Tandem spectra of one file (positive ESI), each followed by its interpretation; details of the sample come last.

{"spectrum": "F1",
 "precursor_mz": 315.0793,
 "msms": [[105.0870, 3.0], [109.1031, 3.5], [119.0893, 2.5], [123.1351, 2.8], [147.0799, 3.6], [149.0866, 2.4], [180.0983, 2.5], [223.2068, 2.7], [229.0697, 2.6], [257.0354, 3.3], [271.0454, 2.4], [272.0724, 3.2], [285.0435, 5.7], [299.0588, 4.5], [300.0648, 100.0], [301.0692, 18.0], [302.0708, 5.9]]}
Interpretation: Likely metal adduct ion. (p = 0.62). tR 749 s.

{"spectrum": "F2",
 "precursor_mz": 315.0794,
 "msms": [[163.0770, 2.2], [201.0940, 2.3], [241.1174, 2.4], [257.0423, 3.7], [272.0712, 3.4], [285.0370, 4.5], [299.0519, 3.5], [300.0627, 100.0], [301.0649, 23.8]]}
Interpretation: Likely metal adduct ion. (p = 0.62). tR 749 s.

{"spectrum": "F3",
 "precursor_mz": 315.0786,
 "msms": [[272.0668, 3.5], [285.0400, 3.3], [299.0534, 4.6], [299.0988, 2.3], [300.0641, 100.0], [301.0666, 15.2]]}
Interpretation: Likely metal adduct ion. (p = 0.62). tR 750 s.

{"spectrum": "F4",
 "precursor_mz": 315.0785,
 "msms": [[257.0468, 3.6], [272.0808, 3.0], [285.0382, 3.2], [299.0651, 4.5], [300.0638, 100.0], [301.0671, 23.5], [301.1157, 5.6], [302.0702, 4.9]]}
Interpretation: Likely metal adduct ion. (p = 0.62). tR 751 s.

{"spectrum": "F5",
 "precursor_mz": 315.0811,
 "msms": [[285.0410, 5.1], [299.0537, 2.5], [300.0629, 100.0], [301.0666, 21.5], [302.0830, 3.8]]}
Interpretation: Likely metal adduct ion. (p = 0.62). tR 751 s.

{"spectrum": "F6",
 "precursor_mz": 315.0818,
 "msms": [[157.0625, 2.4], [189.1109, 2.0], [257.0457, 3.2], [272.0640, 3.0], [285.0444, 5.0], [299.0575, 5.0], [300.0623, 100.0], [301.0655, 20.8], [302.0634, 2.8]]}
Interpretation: Likely metal adduct ion. (p = 0.62). tR 752 s.

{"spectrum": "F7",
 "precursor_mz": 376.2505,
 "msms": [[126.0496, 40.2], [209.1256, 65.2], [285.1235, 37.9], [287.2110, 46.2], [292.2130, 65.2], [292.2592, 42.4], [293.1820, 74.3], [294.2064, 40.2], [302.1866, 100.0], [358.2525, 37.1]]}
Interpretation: Best ion formula, uncertain: C22H34NO4+. This scan alone may not settle the call. tR 767 s.

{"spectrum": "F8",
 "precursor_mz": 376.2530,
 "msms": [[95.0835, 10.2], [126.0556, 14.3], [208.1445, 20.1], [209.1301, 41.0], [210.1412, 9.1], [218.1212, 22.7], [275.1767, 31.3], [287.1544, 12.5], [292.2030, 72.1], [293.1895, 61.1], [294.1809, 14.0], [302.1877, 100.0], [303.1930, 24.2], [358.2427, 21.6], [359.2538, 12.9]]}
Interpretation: Best ion formula, uncertain: C21H34N3O3+. (p = 0.63). tR 769 s.
Fragment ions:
  126.0556 C6H8NO2+
  208.1445 C11H18N3O+
  209.1301 C11H17N2O2+
  275.1767 C16H23N2O2+
  294.1809 C15H24N3O3+ loss of C6H10
  302.1877 C17H24N3O2+ loss of C4H10O
Possible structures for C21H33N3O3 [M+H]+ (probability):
  CC(C)(C)C(=O)Nc1cc(NC(=O)C(C)(C)C)cc(NC(=O)C(C)(C)C)c1, p=43%
  CC(C)CC(=O)Nc1cc(NC(=O)C(C)(C)C)cc(NC(=O)C(C)(C)C)c1, p=4%
  not listed, p=53%

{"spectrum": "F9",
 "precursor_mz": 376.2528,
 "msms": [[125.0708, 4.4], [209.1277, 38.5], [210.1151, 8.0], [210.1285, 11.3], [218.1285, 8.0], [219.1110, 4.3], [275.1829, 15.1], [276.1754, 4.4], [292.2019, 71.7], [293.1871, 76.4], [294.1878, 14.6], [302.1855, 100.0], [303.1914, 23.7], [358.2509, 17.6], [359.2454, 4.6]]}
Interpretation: Best ion formula, uncertain: C21H34N3O3+. (p = 0.63). tR 772 s.
Fragment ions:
  125.0708 C6H9N2O+
  209.1277 C11H17N2O2+
  218.1285 C12H16N3O+
  219.1110 C12H15N2O2+
  276.1754 C20H22N+
  292.2019 C16H26N3O2+ loss of C5H8O
  302.1855 C17H24N3O2+ loss of C4H10O
  358.2509 C21H32N3O2+ loss of H2O
Possible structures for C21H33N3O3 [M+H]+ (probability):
  CC(C)(C)C(=O)Nc1cc(NC(=O)C(C)(C)C)cc(NC(=O)C(C)(C)C)c1, p=43%
  CC(C)CC(=O)Nc1cc(NC(=O)C(C)(C)C)cc(NC(=O)C(C)(C)C)c1, p=4%
  not listed, p=53%

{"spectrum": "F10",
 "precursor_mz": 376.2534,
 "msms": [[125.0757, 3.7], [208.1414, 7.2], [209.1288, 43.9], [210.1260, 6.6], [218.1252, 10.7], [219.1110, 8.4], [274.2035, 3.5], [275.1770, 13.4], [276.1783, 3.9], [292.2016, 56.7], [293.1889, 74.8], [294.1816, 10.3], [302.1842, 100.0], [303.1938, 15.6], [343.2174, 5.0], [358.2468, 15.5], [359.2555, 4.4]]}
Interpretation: [M+H]+ of C21H33N3O3, probably CC(C)(C)C(=O)Nc1cc(NC(=O)C(C)(C)C)cc(NC(=O)C(C)(C)C)c1. (p = 0.75). tR 774 s.
Fragment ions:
  209.1288 C11H17N2O2+
  219.1110 C12H15N2O2+
  275.1770 C16H23N2O2+ (*c1cc(NC(=O)C(C)(C)C)cc(NC(=O)C(C)(C)C)c1)
  292.2016 C16H26N3O2+ (*Nc1cc(NC(=O)C(C)(C)C)cc(NC(=O)C(C)(C)C)c1)
  302.1842 C17H24N3O2+ loss of C4H10O
  303.1938 C19H27O3+ loss of C2H7N3
  358.2468 C21H32N3O2+ loss of H2O
Possible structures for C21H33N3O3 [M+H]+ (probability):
  CC(C)(C)C(=O)Nc1cc(NC(=O)C(C)(C)C)cc(NC(=O)C(C)(C)C)c1, p=75%
  not listed, p=25%

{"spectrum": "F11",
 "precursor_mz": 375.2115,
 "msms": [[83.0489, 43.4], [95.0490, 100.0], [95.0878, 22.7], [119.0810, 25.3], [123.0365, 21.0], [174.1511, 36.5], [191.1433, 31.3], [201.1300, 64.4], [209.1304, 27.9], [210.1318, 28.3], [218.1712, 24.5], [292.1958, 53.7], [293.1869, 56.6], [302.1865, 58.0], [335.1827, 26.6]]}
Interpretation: Best ion formula, uncertain: C22H31O5+. This scan alone may not settle the call. (p = 0.80). tR 791 s.
Fragment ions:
  83.0489 C5H7O+
  95.0490 C6H7O+
  191.1433 C13H19O+
  209.1304 C16H17+
  293.1869 C21H25O+ loss of CH6O4
  335.1827 C19H27O5+ loss of C3H4
Possible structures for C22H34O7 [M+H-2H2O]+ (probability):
  Forskolin, C=CC1(C)CC(=O)C2(O)C(C)(O1)C(OC(C)=O)C(O)C1C(C)(C)CCC(O)C12C, p=28%
  Isoforskolin, C=CC1(C)CC(=O)C2(O)C(C)(O1)C(O)C(OC(C)=O)C1C(C)(C)CCC(O)C12C, p=5%
  not listed, p=67%

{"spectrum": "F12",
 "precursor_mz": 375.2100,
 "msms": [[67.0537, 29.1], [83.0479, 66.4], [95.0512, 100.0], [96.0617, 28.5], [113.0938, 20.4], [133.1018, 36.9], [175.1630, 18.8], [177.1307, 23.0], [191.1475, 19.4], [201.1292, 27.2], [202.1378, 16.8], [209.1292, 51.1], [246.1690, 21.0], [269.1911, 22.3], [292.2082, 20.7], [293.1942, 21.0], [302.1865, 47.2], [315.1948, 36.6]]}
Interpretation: Best ion formula, uncertain: C29H27+. Possibly formed in the source. Much of the strong signal is not assigned to this ion. tR 791 s.

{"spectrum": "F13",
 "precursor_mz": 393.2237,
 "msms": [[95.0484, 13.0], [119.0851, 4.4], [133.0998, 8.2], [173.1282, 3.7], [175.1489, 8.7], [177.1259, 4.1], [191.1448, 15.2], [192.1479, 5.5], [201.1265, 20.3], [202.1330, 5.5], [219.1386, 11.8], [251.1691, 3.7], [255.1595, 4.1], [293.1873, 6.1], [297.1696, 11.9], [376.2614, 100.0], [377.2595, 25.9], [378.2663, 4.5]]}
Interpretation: Best ion formula, uncertain: C22H33O6+. This ion alone may not settle the call. Much of the strong signal is not assigned to this ion. tR 792 s.

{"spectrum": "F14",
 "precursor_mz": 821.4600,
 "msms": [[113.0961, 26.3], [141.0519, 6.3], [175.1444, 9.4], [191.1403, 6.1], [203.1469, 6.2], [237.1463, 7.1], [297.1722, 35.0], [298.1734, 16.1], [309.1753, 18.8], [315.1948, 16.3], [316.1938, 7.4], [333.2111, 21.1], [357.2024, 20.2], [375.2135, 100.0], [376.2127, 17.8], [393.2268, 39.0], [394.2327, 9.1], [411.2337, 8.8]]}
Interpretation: Best ion formula, uncertain: C44H69O14+. (p = 0.84). tR 793 s.
Fragment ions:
  113.0961 C7H13O+
  237.1463 C14H21O3+
  297.1722 C16H25O5+
  315.1948 C20H27O3+
  357.2024 C22H29O4+
  393.2268 C22H33O6+

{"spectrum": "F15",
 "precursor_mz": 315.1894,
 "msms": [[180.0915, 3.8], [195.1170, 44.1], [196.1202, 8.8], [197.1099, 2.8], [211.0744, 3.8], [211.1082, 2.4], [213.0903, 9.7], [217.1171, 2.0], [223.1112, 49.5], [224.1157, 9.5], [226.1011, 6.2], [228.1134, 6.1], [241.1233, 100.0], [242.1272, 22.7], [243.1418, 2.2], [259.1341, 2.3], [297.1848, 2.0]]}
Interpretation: Best ion formula, uncertain: C18H28NaO3+. This ion alone may not settle the call. Much of the strong signal is not assigned to this ion. tR 858 s.

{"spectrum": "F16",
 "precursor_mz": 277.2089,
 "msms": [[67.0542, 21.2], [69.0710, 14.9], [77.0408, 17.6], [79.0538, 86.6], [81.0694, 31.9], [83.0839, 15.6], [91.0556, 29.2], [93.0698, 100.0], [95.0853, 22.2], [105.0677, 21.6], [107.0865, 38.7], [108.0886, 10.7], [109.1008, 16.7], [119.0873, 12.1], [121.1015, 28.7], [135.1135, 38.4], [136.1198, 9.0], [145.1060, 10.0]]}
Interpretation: Best ion formula, uncertain: C16H30NaO2+. (p = 0.72). tR 884 s.
Fragment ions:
  67.0542 C5H7+
  69.0710 C5H9+
  79.0538 C6H7+
  81.0694 C6H9+
  83.0839 C6H11+
  91.0556 C7H7+
  93.0698 C7H9+
  95.0853 C7H11+
  107.0865 C8H11+
  109.1008 C8H13+
  119.0873 C9H11+
  121.1015 C9H13+

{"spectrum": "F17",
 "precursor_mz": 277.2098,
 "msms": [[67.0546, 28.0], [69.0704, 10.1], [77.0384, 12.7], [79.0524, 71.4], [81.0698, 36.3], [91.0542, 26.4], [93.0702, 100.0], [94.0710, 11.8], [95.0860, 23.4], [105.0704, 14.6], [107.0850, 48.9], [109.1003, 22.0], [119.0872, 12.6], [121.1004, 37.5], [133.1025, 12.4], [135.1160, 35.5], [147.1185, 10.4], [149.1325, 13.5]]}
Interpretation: Best ion formula, uncertain: C16H30NaO2+. This scan alone may not settle the call. (p = 0.70). tR 886 s.
Fragment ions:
  67.0546 C5H7+
  69.0704 C5H9+
  77.0384 C6H5+
  81.0698 C6H9+
  91.0542 C7H7+
  93.0702 C7H9+
  95.0860 C7H11+
  105.0704 C8H9+
  107.0850 C8H11+
  119.0872 C9H11+
  133.1025 C10H13+
  147.1185 C11H15+
  149.1325 C11H17+

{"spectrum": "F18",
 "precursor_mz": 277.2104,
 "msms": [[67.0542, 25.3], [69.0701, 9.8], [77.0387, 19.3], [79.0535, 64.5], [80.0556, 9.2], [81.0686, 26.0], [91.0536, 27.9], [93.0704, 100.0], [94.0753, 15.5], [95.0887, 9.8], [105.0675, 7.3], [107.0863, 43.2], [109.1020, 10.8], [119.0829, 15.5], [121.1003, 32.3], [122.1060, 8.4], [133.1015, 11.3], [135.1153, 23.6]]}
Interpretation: Best ion formula, uncertain: C16H30NaO2+. This scan alone may not settle the call. (p = 0.68). tR 887 s.
Fragment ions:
  67.0542 C5H7+
  69.0701 C5H9+
  77.0387 C6H5+
  93.0704 C7H9+
  107.0863 C8H11+
  109.1020 C8H13+
  133.1015 C10H13+

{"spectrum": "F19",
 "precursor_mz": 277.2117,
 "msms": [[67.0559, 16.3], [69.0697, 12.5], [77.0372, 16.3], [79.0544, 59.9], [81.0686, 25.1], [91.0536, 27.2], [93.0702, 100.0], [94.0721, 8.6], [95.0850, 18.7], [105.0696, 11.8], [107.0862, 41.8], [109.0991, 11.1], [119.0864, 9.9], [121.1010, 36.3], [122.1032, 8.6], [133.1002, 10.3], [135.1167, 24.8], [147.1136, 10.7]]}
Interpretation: Best ion formula, uncertain: C16H30NaO2+. This scan alone may not settle the call. (p = 0.70). tR 888 s.
Fragment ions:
  67.0559 C5H7+
  69.0697 C5H9+
  79.0544 C6H7+
  91.0536 C7H7+
  93.0702 C7H9+
  95.0850 C7H11+
  105.0696 C8H9+
  107.0862 C8H11+
  119.0864 C9H11+
  121.1010 C9H13+
  135.1167 C10H15+

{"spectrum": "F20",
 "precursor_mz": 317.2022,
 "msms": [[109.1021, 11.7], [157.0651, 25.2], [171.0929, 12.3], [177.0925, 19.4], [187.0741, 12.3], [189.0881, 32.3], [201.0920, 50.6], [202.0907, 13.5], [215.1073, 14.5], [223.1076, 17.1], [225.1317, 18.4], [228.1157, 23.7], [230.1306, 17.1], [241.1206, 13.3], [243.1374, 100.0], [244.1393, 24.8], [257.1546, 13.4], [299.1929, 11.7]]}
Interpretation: Reads as calcium adduct ion (CaC15H33O4+). (p = 0.60). tR 999 s.

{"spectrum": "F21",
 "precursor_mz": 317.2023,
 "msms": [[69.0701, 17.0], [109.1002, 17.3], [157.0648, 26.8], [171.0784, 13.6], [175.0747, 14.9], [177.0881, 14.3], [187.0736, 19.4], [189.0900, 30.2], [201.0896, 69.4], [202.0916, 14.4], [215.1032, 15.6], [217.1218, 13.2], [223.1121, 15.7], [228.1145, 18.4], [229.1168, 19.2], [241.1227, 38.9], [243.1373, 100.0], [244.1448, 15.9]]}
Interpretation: Reads as calcium adduct ion (CaC15H33O4+). (p = 0.60). tR 1000 s.

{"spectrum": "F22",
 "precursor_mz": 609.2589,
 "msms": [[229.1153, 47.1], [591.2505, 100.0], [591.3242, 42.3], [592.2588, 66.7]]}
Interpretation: Best ion formula, uncertain: C32H42NaO10+. This scan alone may not settle the call. (p = 0.53). tR 1202 s.
Fragment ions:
  591.2505 C32H40NaO9+ loss of H2O

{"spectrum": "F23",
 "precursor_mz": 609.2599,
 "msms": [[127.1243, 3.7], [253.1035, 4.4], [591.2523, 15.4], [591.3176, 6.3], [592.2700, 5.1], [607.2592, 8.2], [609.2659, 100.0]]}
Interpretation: Best ion formula, uncertain: C32H42NaO10+. This scan alone may not settle the call. (p = 0.72). tR 1235 s.
Fragment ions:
  591.2523 C32H40NaO9+ loss of H2O
  609.2659 precursor

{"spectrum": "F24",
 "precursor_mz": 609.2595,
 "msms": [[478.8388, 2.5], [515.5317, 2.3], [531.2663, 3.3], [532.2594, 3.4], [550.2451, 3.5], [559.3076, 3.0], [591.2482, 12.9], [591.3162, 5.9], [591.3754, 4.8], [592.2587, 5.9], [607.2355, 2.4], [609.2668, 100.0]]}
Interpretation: Best ion formula, uncertain: C32H42NaO10+. This scan alone may not settle the call. tR 1235 s.

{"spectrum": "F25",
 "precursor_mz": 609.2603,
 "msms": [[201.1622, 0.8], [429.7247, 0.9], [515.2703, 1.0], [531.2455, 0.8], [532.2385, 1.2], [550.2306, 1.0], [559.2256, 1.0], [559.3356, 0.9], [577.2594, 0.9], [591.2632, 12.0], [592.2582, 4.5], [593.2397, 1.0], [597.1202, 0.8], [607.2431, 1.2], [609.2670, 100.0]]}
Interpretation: Best ion formula, uncertain: C32H42NaO10+. This scan alone may not settle the call. tR 1236 s.

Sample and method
Species: Eremophila willsii
Acquired on: micrOTOF-Q II
Material: leaf extract
Setting: eremean
Phylogenetic clade: h12
Data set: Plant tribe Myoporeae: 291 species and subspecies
